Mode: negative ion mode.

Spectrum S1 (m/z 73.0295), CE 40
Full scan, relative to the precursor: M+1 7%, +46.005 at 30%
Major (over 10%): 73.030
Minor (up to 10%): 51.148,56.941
Composition C3H5O2-; not identified further. Possibly formed in the source. RT = 433 s

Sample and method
MS platform: Thermo Q Exactive HF-X Orbitrap
Method: negative ion data-dependent MS/MS
Run type: pooled QC
Sample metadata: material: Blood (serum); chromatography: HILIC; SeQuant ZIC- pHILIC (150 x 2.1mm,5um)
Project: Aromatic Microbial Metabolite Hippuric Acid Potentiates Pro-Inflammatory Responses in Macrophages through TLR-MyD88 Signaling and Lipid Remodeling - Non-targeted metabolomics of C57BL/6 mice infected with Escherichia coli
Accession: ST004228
